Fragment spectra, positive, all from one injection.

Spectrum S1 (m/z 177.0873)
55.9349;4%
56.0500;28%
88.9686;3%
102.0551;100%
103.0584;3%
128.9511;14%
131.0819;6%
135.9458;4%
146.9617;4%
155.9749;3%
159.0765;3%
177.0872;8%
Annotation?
Likely Ethylenediaminediacetic acid, O=C(O)CNCCNCC(=O)O (C6H12N2O4, [M+H]+). Class: Carboxylic acids and derivatives. Eluted at 3.8 min.
Possible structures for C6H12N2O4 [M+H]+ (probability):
- 0.71 Ethylenediaminediacetic acid, O=C(O)CNCCNCC(=O)O
- 0.11 2-[2-aminoethyl(carboxymethyl)amino]acetic acid, NCCN(CC(=O)O)CC(=O)O
- 0.18 other
Fragment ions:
- 56.0500: C3H6N+
- 102.0551: C4H8NO2+ (*CCNCC(=O)O)
- 131.0819: C5H11N2O2+
- 177.0872: C6H13N2O4+ (precursor)

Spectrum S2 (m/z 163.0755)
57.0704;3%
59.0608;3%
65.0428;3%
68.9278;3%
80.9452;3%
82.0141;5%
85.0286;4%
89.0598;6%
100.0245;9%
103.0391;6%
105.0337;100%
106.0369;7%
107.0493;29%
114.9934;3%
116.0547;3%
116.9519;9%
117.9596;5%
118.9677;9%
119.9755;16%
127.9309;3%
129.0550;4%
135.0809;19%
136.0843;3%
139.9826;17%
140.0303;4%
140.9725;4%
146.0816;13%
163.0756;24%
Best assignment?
Likely formula C10H10O2 ([M+H]+, ion C10H11O2+). A better scan would help confirm this. Eluted at 3.9 min.
Possible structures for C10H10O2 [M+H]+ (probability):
- 0.20 Benzoylacetone, CC(=O)CC(=O)c1ccccc1
- 0.11 Allyl benzoate, C=CCOC(=O)c1ccccc1
- 0.05 6-prop-2-ynoxycyclohexa-1,3-diene-1-carbaldehyde, C#CCOC1CC=CC=C1C=O
- 0.64 other
Fragment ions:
- 105.0337: C7H5O+
- 107.0493: C7H7O+
- 135.0809: C9H11O+
- 163.0756: C10H11O2+ (precursor)

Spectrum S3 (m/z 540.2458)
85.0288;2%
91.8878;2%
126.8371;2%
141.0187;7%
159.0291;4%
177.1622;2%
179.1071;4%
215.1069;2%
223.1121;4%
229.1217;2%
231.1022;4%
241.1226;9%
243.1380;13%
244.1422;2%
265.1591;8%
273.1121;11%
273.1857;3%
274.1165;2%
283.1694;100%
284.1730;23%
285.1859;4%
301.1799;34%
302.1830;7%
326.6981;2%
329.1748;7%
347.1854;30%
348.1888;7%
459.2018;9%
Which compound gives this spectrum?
Tentative composition C26H38NO11+. Eluted at 3.7 min.
Fragment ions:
- 141.0187: C6H5O4+
- 179.1071: C11H15O2+
- 223.1121: C16H15O+
- 231.1022: C14H15O3+
- 241.1226: C16H17O2+
- 243.1380: C16H19O2+
- 265.1591: C19H21O+
- 273.1121: C16H17O4+
- 283.1694: C19H23O2+
- 285.1859: C19H25O2+
- 301.1799: C19H25O3+
- 329.1748: C20H25O4+
- 347.1854: C20H27O5+
- 459.2018: C25H31O8+

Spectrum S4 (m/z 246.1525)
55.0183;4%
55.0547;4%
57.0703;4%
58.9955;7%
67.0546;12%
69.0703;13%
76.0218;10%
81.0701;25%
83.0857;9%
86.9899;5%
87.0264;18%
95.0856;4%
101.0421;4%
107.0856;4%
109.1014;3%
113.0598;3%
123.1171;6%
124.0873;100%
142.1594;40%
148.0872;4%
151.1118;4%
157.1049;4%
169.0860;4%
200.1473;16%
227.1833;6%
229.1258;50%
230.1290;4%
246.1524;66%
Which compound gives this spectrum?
The ion is C12H24NO2S+. Class: Carboxylic acids and derivatives. Eluted at 3.8 min.
Fragment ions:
- 55.0183: C3H3O+
- 55.0547: C4H7+
- 57.0703: C4H9+
- 58.9955: C2H3S+
- 67.0546: C5H7+
- 69.0703: C5H9+
- 76.0218: C2H6NS+
- 81.0701: C6H9+
- 83.0857: C6H11+
- 86.9899: C3H3OS+
- 87.0264: C4H7S+
- 101.0421: C5H9S+
- 123.1171: C9H15+
- 142.1594: C9H20N+
- 151.1118: C10H15O+
- 157.1049: C9H17S+
- 200.1473: C11H22NS+
- 229.1258: C12H21O2S+
- 246.1524: C12H24NO2S+ (precursor)

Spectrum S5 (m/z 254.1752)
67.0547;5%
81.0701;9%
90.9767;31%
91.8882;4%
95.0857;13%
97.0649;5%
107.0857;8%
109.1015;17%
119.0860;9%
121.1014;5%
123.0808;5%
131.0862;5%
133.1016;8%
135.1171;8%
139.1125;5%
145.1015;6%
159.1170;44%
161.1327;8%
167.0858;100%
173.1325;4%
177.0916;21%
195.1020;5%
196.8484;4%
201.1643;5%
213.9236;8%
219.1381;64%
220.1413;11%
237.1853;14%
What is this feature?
Likely formula C14H20O3 ([M+NH4]+, ion C14H24NO3+). Eluted at 4.0 min.
Fragment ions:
- 67.0547: C5H7+
- 81.0701: C6H9+
- 95.0857: C7H11+
- 97.0649: C6H9O+
- 107.0857: C8H11+
- 109.1015: C8H13+
- 119.0860: C9H11+
- 121.1014: C9H13+
- 123.0808: C8H11O+
- 131.0862: C10H11+
- 133.1016: C10H13+
- 135.1171: C10H15+
- 139.1125: C9H15O+
- 145.1015: C11H13+
- 159.1170: C12H15+
- 161.1327: C12H17+
- 173.1325: C13H17+
- 177.0916: C11H13O2+
- 195.1020: C11H15O3+
- 219.1381: C14H19O2+

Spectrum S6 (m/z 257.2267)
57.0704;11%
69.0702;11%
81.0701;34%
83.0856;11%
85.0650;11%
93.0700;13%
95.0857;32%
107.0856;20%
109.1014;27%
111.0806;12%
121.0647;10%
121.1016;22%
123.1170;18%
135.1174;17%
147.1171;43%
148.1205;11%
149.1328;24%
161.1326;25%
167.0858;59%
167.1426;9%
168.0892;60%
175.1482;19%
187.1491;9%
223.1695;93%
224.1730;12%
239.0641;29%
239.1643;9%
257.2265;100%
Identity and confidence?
Tentative composition C19H29+. Eluted at 3.9 min.
Possible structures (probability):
- 0.13 Androstenol, CC12C=CCC1C1CCC3CC(O)CCC3(C)C1CC2 as [M+H-H2O]+
- 0.11 Androstane-3,17-diol, CC12CCC3C(CCC4CC(O)CCC43C)C1CCC2O as [M+H-2H2O]+
- 0.04 CC12CCC3C(CCC4(O)CCCCC34C)C1CCC2O as [M+H-2H2O]+
- 0.04 CC12CCCCC1=CCC1C2CCC2(C)C(O)CCC12 as [M+H-H2O]+
- 0.68 other
Fragment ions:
- 57.0704: C4H9+
- 69.0702: C5H9+
- 81.0701: C6H9+
- 83.0856: C6H11+
- 93.0700: C7H9+
- 95.0857: C7H11+
- 107.0856: C8H11+
- 109.1014: C8H13+
- 121.1016: C9H13+
- 123.1170: C9H15+
- 135.1174: C10H15+
- 147.1171: C11H15+
- 149.1328: C11H17+
- 161.1326: C12H17+
- 175.1482: C13H19+
- 187.1491: C14H19+
- 257.2265: C19H29+ (precursor)

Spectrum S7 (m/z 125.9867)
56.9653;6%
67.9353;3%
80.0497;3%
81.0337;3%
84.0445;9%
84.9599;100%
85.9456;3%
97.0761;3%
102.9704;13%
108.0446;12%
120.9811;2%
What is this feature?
Probably not a sample metabolite as such: calcium adduct ion, CaC3H4NO2+. Eluted at 3.9 min.

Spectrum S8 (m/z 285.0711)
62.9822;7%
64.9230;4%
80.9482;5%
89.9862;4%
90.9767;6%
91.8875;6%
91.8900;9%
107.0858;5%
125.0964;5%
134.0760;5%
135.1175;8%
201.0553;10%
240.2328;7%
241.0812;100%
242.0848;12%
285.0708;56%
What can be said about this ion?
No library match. Ranked ion formulas (unconfirmed): C14H18ClO2S+ 0.11. Mass differences fit CO2 to 241.0812. Eluted at 3.9 min.

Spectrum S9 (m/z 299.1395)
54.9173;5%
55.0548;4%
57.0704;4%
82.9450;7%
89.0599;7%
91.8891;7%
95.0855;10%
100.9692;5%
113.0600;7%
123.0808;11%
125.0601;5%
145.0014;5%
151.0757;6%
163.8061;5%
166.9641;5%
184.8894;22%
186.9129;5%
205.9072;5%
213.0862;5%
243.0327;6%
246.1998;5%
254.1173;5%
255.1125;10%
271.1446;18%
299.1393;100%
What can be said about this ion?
Likely formula C17H18N2O3 ([M+H]+, ion C17H19N2O3+). A better scan would help confirm this. Eluted at 3.8 min.
Fragment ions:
- 55.0548: C4H7+
- 57.0704: C4H9+
- 95.0855: C7H11+
- 113.0600: C6H9O2+
- 123.0808: C8H11O+
- 125.0601: C7H9O2+
- 151.0757: C9H11O2+
- 254.1173: C16H16NO2+
- 255.1125: C15H15N2O2+
- 271.1446: C16H19N2O2+
- 299.1393: C17H19N2O3+ (precursor)

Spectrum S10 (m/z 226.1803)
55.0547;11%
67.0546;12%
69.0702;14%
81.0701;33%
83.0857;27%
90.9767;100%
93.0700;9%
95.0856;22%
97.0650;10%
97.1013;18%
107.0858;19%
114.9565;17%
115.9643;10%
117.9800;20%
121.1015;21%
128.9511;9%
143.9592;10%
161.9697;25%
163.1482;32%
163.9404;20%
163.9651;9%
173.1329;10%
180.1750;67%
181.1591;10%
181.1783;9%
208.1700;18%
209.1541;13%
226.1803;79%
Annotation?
Tentative composition C13H24NO2+. Eluted at 3.8 min.
Fragment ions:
- 55.0547: C4H7+
- 67.0546: C5H7+
- 69.0702: C5H9+
- 81.0701: C6H9+
- 83.0857: C6H11+
- 93.0700: C7H9+
- 95.0856: C7H11+
- 97.0650: C6H9O+
- 97.1013: C7H13+
- 107.0858: C8H11+
- 121.1015: C9H13+
- 163.1482: C12H19+
- 173.1329: C13H17+
- 180.1750: C12H22N+
- 181.1591: C12H21O+
- 208.1700: C13H22NO+
- 209.1541: C13H21O2+
- 226.1803: C13H24NO2+ (precursor)

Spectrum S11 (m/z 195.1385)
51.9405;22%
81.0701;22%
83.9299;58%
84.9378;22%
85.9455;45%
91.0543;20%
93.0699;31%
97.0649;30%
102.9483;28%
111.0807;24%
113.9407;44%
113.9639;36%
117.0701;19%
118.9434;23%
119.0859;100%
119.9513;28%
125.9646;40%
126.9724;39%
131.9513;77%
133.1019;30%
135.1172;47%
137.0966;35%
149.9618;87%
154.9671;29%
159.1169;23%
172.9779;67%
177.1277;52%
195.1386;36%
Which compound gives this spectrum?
Tentative composition C12H19O2+. Some main peaks are unassigned, so the spectrum may be mixed. Eluted at 3.7 min.

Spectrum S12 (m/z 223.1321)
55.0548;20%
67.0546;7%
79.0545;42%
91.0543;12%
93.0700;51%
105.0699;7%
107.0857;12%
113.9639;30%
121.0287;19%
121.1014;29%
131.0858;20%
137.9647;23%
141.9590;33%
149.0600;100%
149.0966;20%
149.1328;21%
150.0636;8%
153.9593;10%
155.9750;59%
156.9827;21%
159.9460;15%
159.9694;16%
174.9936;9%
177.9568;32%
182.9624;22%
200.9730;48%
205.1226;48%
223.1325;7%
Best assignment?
Tentative composition C13H19O3+. Eluted at 3.8 min.
Fragment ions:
- 55.0548: C4H7+
- 67.0546: C5H7+
- 79.0545: C6H7+
- 91.0543: C7H7+
- 93.0700: C7H9+
- 105.0699: C8H9+
- 107.0857: C8H11+
- 121.0287: C7H5O2+
- 121.1014: C9H13+
- 131.0858: C10H11+
- 149.0600: C9H9O2+
- 149.0966: C10H13O+
- 149.1328: C11H17+
- 205.1226: C13H17O2+
- 223.1325: C13H19O3+ (precursor)

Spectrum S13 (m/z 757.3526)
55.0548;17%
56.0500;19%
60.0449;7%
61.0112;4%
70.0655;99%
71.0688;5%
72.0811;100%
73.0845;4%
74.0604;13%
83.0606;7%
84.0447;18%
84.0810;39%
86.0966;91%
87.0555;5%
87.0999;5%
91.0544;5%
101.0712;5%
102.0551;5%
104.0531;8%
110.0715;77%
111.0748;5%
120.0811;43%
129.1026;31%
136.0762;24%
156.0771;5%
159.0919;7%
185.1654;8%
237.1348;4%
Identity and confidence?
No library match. Formula: undetermined. Fragments with one fitting formula: 159.0919 C10H11N2+, 136.0762 C8H10NO+, 129.1026 C6H13N2O+, 120.0811 C8H10N+, 110.0715 C5H8N3+, 101.0712 C4H9N2O+, 91.0544 C7H7+, 87.0555 C3H7N2O+, 86.0966 C5H12N+, 84.0810 C5H10N+, 84.0447 C4H6NO+, 83.0606 C4H7N2+, 74.0604 C3H8NO+, 72.0811 C4H10N+, 70.0655 C4H8N+, 60.0449 C2H6NO+, 56.0500 C3H6N+, 55.0548 C4H7+. Eluted at 3.9 min.

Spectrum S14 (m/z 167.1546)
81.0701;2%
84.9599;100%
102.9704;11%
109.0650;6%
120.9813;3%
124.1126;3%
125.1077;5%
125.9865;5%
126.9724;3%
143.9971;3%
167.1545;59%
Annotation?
Tentative composition C10H19N2+. The call may need more than this one scan. Some main peaks are unassigned, so the spectrum may be mixed. Eluted at 3.9 min.

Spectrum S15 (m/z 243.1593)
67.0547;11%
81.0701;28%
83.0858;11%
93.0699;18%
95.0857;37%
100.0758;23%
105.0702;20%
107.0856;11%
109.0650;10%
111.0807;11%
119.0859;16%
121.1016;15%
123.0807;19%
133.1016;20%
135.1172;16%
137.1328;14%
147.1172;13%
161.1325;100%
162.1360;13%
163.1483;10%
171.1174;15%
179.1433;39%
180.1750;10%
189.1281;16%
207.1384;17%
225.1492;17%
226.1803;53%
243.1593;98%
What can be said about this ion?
Likely formula C13H22O4 ([M+H]+, ion C13H23O4+). Class: Fatty Acyls. Eluted at 4.0 min.
Fragment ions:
- 67.0547: C5H7+
- 81.0701: C6H9+
- 83.0858: C6H11+
- 93.0699: C7H9+
- 95.0857: C7H11+
- 105.0702: C8H9+
- 107.0856: C8H11+
- 109.0650: C7H9O+
- 111.0807: C7H11O+
- 119.0859: C9H11+
- 121.1016: C9H13+
- 123.0807: C8H11O+
- 133.1016: C10H13+
- 135.1172: C10H15+
- 137.1328: C10H17+
- 147.1172: C11H15+
- 161.1325: C12H17+
- 163.1483: C12H19+
- 171.1174: C13H15+
- 179.1433: C12H19O+
- 189.1281: C13H17O+
- 207.1384: C13H19O2+
- 225.1492: C13H21O3+
- 243.1593: C13H23O4+ (precursor)

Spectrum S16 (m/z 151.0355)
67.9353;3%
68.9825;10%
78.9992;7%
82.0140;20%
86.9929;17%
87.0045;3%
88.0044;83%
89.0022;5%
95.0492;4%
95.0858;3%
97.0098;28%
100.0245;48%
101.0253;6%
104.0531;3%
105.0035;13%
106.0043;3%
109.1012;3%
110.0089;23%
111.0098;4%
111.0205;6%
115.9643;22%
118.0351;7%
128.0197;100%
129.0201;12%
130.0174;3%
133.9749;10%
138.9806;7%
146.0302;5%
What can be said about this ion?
Probably not a sample metabolite as such: magnesium adduct ion, MgC5H7N2O2+. A better scan would help confirm this. Eluted at 3.9 min.

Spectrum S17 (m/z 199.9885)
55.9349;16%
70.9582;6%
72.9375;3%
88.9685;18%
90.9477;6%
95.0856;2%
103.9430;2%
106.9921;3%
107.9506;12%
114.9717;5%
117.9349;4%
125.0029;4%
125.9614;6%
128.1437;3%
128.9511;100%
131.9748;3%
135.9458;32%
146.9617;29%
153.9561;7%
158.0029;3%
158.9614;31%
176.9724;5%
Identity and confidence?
Reads as inorganic or metal-containing ion. Eluted at 3.9 min.

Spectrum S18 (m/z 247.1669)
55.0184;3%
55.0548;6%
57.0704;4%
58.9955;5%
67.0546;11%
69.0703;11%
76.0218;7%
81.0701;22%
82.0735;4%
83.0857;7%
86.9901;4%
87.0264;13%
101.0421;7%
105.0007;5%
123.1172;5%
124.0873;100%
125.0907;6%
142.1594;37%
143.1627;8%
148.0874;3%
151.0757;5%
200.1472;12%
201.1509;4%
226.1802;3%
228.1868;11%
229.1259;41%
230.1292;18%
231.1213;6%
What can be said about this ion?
Tentative composition C12H19N6+. A better scan would help confirm this. Eluted at 3.8 min.
Fragment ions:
- 55.0548: C4H7+
- 67.0546: C5H7+
- 69.0703: C5H9+
- 81.0701: C6H9+
- 83.0857: C6H11+
- 124.0873: C6H10N3+

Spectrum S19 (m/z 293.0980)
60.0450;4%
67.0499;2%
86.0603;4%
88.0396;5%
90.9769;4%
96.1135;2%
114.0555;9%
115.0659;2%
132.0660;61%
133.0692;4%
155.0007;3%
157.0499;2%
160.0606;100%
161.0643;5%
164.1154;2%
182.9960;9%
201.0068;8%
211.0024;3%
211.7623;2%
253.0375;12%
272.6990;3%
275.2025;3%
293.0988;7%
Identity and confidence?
Likely EDTA, O=C(O)CN(CCN(CC(=O)O)CC(=O)O)CC(=O)O (C10H16N2O8, [M+H]+). Eluted at 3.9 min.
Possible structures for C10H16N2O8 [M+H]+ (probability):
- 0.89 EDTA, O=C(O)CN(CCN(CC(=O)O)CC(=O)O)CC(=O)O
- 0.11 other
Fragment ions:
- 88.0396: C3H6NO2+
- 114.0555: C5H8NO2+
- 132.0660: C5H10NO3+
- 160.0606: C6H10NO4+ (*CCN(CC(=O)O)CC(=O)O)
- 293.0988: C10H17N2O8+ (precursor)

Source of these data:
Species: Homo sapiens
Acquired on: Q Exactive
Study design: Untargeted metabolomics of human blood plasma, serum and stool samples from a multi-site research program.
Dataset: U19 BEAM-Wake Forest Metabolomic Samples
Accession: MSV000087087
